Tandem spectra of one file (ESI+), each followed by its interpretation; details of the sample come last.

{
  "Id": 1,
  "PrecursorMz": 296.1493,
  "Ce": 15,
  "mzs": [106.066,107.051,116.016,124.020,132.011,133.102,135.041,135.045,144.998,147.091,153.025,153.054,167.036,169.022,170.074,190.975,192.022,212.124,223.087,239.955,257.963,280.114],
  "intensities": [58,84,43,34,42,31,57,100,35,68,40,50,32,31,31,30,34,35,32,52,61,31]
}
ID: Tentative composition C15H22NO5+. Some main peaks are unassigned, so the spectrum may be mixed. Elutes at 175 s.

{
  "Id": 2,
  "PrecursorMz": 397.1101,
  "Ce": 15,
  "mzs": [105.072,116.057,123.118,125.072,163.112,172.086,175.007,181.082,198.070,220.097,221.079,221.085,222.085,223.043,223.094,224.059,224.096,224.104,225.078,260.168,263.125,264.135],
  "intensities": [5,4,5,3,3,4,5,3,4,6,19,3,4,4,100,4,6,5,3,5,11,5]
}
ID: Neutral losses: C6H8O6 to 221.079. Fragments with one fitting formula: 123.118 C9H15+. Elutes at 177 s.

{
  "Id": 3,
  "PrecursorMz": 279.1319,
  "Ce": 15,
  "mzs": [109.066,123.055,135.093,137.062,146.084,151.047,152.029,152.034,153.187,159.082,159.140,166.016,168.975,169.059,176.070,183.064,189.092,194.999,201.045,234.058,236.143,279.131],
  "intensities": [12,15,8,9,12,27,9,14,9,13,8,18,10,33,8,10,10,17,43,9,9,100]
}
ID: Tentative composition C12H20N2NaO4+. This ion alone may not settle the call. Elutes at 178 s.

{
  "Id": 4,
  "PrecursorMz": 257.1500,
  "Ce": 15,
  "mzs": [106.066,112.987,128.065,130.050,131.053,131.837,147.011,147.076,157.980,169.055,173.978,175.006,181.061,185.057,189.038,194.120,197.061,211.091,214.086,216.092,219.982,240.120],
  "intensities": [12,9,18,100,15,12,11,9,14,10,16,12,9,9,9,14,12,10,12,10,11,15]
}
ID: Tentative composition C12H21N2O4+. Some main peaks are unassigned, so the spectrum may be mixed. Elutes at 179 s.

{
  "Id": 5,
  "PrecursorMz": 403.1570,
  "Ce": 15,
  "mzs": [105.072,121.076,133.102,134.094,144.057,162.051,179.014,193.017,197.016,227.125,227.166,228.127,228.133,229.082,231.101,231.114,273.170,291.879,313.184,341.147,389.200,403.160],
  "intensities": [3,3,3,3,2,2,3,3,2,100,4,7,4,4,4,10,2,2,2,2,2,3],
  "ion": ["","","","","","","","","","C10H20NaO4+","","","","","","","","","","","","precursor"]
}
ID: C16H28NaO10+; most likely C16H28O10 as [M+Na]+. No structure assigned. Estimated probability 0.76. Elutes at 179 s.

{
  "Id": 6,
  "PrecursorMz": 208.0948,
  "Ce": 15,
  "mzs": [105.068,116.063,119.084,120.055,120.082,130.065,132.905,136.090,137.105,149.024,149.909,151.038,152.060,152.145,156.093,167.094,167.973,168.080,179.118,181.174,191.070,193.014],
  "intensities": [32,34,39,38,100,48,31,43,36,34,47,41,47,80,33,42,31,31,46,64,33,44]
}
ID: Neutral losses: NH3 to 191.070. Elutes at 180 s.

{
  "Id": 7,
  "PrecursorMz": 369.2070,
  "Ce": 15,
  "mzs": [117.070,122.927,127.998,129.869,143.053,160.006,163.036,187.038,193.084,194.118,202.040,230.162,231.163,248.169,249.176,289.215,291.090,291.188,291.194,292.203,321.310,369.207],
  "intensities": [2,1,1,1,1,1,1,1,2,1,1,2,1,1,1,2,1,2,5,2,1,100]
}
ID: Fragments with one fitting formula: 117.070 C9H9+. Elutes at 182 s.

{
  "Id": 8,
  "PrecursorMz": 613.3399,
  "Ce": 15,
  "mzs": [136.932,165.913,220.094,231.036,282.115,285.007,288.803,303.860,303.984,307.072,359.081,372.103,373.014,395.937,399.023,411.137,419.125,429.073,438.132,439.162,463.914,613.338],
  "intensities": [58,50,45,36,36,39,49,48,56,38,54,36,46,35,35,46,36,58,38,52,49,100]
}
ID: Composition C26H54NaO14+; not identified further. This ion alone may not settle the call. Some main peaks are unassigned, so the spectrum may be mixed. Elutes at 184 s.

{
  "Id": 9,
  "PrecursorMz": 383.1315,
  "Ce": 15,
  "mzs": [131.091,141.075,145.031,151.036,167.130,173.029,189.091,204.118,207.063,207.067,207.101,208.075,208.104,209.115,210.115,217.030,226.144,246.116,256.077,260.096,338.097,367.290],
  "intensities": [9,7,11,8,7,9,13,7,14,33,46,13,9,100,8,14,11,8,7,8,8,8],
  "ion": ["","","","C6H8NaO3+","","C3H9O8+","C12H13O2+","","C9H12NaO4+","","","","","C10H18NaO3+","","","","","","","",""]
}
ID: Tentative composition C16H24NaO9+. This spectrum alone may not be enough to confirm it. Estimated probability 0.63. Elutes at 188 s.

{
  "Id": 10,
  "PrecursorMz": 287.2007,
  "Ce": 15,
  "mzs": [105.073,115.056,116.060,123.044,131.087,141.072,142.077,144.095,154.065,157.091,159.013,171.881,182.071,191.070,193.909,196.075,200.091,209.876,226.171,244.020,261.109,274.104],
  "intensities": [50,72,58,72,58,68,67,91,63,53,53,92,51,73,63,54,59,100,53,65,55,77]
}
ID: Composition C19H27O2+; not identified further. A better scan would help confirm this. Some main peaks are unassigned, so the spectrum may be mixed. The spectrum may be mixed. Elutes at 189 s.

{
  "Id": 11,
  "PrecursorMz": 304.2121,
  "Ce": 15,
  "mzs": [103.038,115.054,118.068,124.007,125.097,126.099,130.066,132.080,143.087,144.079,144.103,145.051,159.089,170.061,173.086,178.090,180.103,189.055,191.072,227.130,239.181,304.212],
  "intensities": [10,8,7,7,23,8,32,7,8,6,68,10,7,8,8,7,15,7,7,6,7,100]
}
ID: Tentative composition C15H30NO5+. A better scan would help confirm this. Elutes at 191 s.

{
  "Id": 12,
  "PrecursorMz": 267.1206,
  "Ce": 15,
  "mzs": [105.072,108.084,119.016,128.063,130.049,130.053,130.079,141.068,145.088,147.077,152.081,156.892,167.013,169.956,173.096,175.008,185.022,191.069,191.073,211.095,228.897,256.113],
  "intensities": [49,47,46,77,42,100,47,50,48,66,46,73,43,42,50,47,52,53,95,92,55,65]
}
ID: Tentative composition C14H19O5+. A better scan would help confirm this. Some main peaks are unassigned, so the spectrum may be mixed. Elutes at 194 s.

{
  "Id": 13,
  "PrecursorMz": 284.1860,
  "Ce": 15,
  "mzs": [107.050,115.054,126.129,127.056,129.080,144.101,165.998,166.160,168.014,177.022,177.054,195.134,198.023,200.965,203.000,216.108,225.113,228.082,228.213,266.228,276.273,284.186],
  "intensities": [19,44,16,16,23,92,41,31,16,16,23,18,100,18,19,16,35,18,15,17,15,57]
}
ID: Tentative composition C15H26NO4+. Some main peaks are unassigned, so the spectrum may be mixed. Elutes at 195 s.

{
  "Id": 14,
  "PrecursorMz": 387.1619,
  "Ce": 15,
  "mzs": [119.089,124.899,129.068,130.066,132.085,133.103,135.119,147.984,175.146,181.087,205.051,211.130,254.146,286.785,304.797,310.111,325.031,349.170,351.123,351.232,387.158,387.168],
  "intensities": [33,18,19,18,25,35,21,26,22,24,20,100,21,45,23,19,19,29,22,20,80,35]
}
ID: Composition C16H28NaO9+; not identified further. A better scan would help confirm this. Some main peaks are unassigned, so the spectrum may be mixed. Elutes at 197 s.

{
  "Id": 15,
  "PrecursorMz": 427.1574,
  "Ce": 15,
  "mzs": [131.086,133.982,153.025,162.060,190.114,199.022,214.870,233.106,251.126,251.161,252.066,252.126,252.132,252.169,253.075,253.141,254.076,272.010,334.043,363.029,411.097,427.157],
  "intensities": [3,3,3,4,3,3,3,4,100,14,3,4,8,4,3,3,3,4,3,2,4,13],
  "ion": ["","","","","","","","","C12H20NaO4+","C13H24NaO3+","","","","","","","","","","","","precursor"]
}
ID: Tentative composition C18H28NaO10+. Estimated probability 0.67. Elutes at 199 s.

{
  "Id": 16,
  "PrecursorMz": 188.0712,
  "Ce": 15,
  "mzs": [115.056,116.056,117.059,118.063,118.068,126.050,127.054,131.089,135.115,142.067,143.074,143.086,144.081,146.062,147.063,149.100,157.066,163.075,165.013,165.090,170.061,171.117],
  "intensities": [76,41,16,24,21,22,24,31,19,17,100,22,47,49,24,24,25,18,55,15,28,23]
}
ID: Composition C11H10NO2+; not identified further. Some main peaks are unassigned, so the spectrum may be mixed. Elutes at 200 s.

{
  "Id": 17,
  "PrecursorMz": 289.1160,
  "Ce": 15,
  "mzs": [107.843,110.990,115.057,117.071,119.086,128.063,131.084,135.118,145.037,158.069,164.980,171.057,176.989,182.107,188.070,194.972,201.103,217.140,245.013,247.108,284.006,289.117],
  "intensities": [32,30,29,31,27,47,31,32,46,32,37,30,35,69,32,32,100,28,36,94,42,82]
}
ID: Fragments with one fitting formula: 135.118 C10H15+, 119.086 C9H11+, 117.071 C9H9+. Elutes at 204 s.

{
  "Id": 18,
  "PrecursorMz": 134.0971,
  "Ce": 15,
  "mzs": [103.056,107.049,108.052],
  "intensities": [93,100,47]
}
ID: Composition C9H12N+; not identified further. A better scan would help confirm this. Some main peaks are unassigned, so the spectrum may be mixed. Elutes at 205 s.

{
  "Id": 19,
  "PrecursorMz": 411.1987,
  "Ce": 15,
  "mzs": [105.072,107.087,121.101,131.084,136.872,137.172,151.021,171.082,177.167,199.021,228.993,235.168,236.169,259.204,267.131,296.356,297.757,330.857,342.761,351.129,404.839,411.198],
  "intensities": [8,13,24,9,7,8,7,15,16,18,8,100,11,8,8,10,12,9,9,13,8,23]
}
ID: Neutral losses: C6H8O6 to 235.168. Fragments with one fitting formula: 107.087 C8H11+. Elutes at 207 s.

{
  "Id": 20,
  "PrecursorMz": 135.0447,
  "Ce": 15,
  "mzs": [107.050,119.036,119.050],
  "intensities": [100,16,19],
  "ion": ["C7H7O+ (CO lost)","",""]
}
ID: Tentative composition C8H7O2+. Estimated probability 0.64. Elutes at 208 s.
Ranked candidates for C8H6O2 [M+H]+: 0.14 Phthalaldehyde, O=Cc1ccccc1C=O; 0.86 other

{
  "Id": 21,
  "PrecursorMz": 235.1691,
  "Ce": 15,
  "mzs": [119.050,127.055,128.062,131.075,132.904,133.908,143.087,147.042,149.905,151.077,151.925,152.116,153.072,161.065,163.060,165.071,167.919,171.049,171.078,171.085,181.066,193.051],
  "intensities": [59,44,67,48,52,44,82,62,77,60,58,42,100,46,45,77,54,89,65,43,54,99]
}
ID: Tentative composition C15H23O2+. A better scan would help confirm this. Some main peaks are unassigned, so the spectrum may be mixed. Elutes at 209 s.

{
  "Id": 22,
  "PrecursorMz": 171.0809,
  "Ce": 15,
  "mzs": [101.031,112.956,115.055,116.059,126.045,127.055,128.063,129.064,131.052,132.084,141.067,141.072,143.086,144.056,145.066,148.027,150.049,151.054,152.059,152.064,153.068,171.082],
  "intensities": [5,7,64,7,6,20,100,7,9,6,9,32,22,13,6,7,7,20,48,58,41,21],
  "ion": ["","","C9H7+ (C3H4O lost)","","","C10H7+ (C2H4O lost)","","","","","","","C11H11+ (CO lost)","","C10H9O+ (C2H2 lost)","","","","","","","precursor"]
}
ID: C12H11O+; most likely C12H10O as [M+H]+. No structure assigned. A better scan would help confirm this. Estimated probability 0.78. Elutes at 210 s.
Ranked candidates for C12H10O [M+H]+: 0.08 2-phenylphenate tetrahydrate, Oc1ccccc1-c1ccccc1; 0.05 Diphenyl ether, c1ccc(Oc2ccccc2)cc1; 0.87 other

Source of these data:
Instrument: Waters SYNAPT G2-S
